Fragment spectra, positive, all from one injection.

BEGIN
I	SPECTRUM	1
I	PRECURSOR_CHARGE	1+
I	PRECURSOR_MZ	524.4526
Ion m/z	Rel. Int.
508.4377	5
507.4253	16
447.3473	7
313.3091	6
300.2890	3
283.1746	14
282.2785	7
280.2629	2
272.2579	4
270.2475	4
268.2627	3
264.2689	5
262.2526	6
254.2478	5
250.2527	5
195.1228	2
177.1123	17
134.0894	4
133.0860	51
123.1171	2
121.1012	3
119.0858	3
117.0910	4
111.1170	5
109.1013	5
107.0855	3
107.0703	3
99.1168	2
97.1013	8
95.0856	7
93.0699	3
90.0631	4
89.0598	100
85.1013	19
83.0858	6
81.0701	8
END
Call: [M+NH4]+ of C28H58O7; a weak lead is CCCCCCCCCCCCCCCCOCCOCCOCCOCCOCCOCCO or something close to it. Class: Organooxygen compounds. Confidence 0.55. Observed at 8.0 min.
Fragment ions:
- m/z 507.4253 C28H59O7+ (NH3 lost)
- m/z 283.1746 C12H27O7+
- m/z 282.2785 C18H36NO+
- m/z 272.2579 C16H34NO2+
- m/z 264.2689 C18H34N+
- m/z 262.2526 C18H32N+
- m/z 254.2478 C16H32NO+
- m/z 250.2527 C17H32N+
- m/z 117.0910 C6H13O2+
- m/z 111.1170 C8H15+
- m/z 109.1013 C8H13+
- m/z 97.1013 C7H13+
- m/z 95.0856 C7H11+
- m/z 85.1013 C6H13+
- m/z 83.0858 C6H11+
- m/z 81.0701 C6H9+
Structure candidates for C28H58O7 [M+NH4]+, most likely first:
- CCCCCCCCCCCCCCCCOCCOCCOCCOCCOCCOCCO (55%)
- something else (45%)

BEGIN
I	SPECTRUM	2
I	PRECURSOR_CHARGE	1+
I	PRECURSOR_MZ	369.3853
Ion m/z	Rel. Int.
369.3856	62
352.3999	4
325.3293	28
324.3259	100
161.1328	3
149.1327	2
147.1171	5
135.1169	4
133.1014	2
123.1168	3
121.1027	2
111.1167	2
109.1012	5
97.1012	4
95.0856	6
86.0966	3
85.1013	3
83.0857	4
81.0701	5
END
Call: Likely Stearamidopropyl dimethylamine, CCCCCCCCCCCCCCCCCC(=O)NCCCN(C)C or a close isomer (C23H48N2O, [M+H]+). Class: Fatty Acyls. Confidence 0.75. Observed at 8.0 min.
Fragment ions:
- m/z 369.3856 C23H49N2O+ (precursor)
- m/z 324.3259 C21H42NO+ (C2H7N lost)
- m/z 147.1171 C11H15+
- m/z 109.1012 C8H13+
- m/z 97.1012 C7H13+
- m/z 95.0856 C7H11+
- m/z 81.0701 C6H9+
Structure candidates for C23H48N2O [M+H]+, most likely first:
- Stearamidopropyl dimethylamine, CCCCCCCCCCCCCCCCCC(=O)NCCCN(C)C (75%)
- N-[3-(dimethylamino)propyl]-16-methylheptadecanamide, CC(C)CCCCCCCCCCCCCCC(=O)NCCCN(C)C (3%)
- something else (22%)

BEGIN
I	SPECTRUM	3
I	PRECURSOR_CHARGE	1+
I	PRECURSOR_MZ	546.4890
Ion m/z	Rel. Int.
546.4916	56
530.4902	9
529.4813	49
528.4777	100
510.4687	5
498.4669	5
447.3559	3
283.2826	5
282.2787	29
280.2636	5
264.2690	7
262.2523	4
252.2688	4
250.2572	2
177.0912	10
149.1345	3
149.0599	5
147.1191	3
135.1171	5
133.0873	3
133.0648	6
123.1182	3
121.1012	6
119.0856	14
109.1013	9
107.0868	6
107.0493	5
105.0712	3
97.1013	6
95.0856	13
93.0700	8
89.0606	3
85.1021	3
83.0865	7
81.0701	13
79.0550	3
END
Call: A weak lead: Cer 35:4;O2, C35H63NO3, [M+H]+. Confidence 0.63. Observed at 8.0 min.
Fragment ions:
- m/z 546.4916 C35H64NO3+ (precursor)
- m/z 528.4777 C35H62NO2+ (H2O lost)
- m/z 510.4687 C35H60NO+ (2 H2O lost)
- m/z 498.4669 C34H60NO+ (CH4O2 lost)
- m/z 282.2787 C18H36NO+
- m/z 280.2636 C18H34NO+
- m/z 264.2690 C18H34N+
- m/z 177.0912 C11H13O2+
- m/z 149.0599 C9H9O2+
- m/z 133.0648 C9H9O+
- m/z 119.0856 C9H11+
- m/z 109.1013 C8H13+
- m/z 107.0493 C7H7O+
- m/z 97.1013 C7H13+
- m/z 95.0856 C7H11+
- m/z 93.0700 C7H9+
- m/z 83.0865 C6H11+
- m/z 81.0701 C6H9+

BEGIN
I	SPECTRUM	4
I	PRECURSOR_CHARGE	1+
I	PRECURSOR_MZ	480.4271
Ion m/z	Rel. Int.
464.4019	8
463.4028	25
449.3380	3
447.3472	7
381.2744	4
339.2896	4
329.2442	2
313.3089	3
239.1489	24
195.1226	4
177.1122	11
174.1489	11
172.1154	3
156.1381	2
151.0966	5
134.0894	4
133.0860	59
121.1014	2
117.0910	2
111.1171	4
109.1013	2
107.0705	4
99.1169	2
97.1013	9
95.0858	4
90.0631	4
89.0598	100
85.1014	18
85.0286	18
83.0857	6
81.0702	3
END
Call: [M+NH4]+ of C26H54O6; a weak lead is 2-[2-[2-[2-(2-hexadecoxyethoxy)ethoxy]ethoxy]ethoxy]ethanol, CCCCCCCCCCCCCCCCOCCOCCOCCOCCOCCO or something close to it. Confidence 0.52. Observed at 8.1 min.
Fragment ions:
- m/z 239.1489 C10H23O6+
- m/z 195.1226 C8H19O5+
- m/z 174.1489 C9H20NO2+
- m/z 151.0966 C6H15O4+
- m/z 107.0705 C4H11O3+
- m/z 97.1013 C7H13+
- m/z 95.0858 C7H11+
- m/z 85.1014 C6H13+
- m/z 85.0286 C4H5O2+
- m/z 83.0857 C6H11+
Structure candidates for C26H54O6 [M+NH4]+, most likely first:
- 2-[2-[2-[2-(2-hexadecoxyethoxy)ethoxy]ethoxy]ethoxy]ethanol, CCCCCCCCCCCCCCCCOCCOCCOCCOCCOCCO (34%)
- something else (66%)

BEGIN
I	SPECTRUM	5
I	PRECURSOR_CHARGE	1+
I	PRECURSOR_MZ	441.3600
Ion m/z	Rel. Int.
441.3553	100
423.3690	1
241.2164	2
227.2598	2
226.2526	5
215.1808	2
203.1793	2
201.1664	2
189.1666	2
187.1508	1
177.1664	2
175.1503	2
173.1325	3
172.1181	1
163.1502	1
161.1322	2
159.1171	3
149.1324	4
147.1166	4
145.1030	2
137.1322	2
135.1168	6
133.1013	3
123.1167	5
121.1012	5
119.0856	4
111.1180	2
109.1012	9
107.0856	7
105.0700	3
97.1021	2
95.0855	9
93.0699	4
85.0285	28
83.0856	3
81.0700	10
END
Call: By mass alone: 173.1325 C13H17+, 161.1322 C12H17+, 159.1171 C12H15+, 149.1324 C11H17+, 147.1166 C11H15+, 137.1322 C10H17+, 133.1013 C10H13+, 119.0856 C9H11+, 109.1012 C8H13+, 107.0856 C8H11+, 105.0700 C8H9+, 97.1021 C7H13+, 95.0855 C7H11+, 93.0699 C7H9+, 85.0285 C4H5O2+, 83.0856 C6H11+, 81.0700 C6H9+. Tentative formulas, best first: C25H50N2O2P+ 0.09. Observed at 8.1 min.

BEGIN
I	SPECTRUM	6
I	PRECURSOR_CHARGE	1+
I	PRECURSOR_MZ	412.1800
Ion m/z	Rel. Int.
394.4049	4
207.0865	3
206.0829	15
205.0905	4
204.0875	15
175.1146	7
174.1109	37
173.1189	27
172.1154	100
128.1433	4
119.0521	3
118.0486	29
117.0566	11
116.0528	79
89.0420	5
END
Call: No annotation. Observed at 8.1 min.

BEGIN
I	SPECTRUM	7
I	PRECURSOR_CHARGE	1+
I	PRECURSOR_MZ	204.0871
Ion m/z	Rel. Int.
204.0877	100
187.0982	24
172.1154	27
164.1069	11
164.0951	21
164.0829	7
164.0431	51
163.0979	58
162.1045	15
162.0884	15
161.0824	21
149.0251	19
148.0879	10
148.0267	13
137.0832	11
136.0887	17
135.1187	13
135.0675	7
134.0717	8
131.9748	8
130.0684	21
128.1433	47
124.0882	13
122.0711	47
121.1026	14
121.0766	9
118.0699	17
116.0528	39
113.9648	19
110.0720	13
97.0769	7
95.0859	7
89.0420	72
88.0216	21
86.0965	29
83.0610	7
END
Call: Precursor loses HNCO to 161.0824. By mass alone: 122.0711 C6H8N3+, 97.0769 C5H9N2+, 86.0965 C5H12N+, 83.0610 C4H7N2+. Commonly read as 86.0965 (leucine or isoleucine immonium), though other structures fit. Observed at 8.1 min.

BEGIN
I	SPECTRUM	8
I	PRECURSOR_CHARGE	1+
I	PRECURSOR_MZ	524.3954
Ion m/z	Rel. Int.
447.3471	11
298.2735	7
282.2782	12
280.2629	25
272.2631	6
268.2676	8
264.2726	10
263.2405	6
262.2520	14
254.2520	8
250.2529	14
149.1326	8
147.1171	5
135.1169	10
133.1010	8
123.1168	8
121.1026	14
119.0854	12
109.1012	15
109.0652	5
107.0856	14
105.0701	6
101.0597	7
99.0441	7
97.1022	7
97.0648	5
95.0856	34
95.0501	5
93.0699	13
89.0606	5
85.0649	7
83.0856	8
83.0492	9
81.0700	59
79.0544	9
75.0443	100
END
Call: Tentative composition C30H54NO6+. Another ion of the same compound would help confirm this. Confidence 0.71. Observed at 8.2 min.
Fragment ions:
- m/z 447.3471 C28H47O4+ (C2H7NO2 lost)
- m/z 298.2735 C18H36NO2+
- m/z 282.2782 C18H36NO+
- m/z 280.2629 C18H34NO+
- m/z 262.2520 C18H32N+
- m/z 250.2529 C17H32N+
- m/z 149.1326 C11H17+
- m/z 147.1171 C11H15+
- m/z 133.1010 C10H13+
- m/z 119.0854 C9H11+
- m/z 109.1012 C8H13+
- m/z 109.0652 C7H9O+
- m/z 107.0856 C8H11+
- m/z 105.0701 C8H9+
- m/z 101.0597 C5H9O2+
- m/z 99.0441 C5H7O2+
- m/z 97.0648 C6H9O+
- m/z 95.0856 C7H11+
- m/z 95.0501 C6H7O+
- m/z 93.0699 C7H9+
- m/z 85.0649 C5H9O+
- m/z 83.0856 C6H11+
- m/z 83.0492 C5H7O+
- m/z 81.0700 C6H9+
- m/z 79.0544 C6H7+
- m/z 75.0443 C3H7O2+

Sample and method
The study covers: Homo sapiens, Propionibacterium acnes
MS platform: Q Exactive
Preparation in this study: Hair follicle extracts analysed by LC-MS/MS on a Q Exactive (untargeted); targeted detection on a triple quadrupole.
Study: hair follicles propimycin detection
Repository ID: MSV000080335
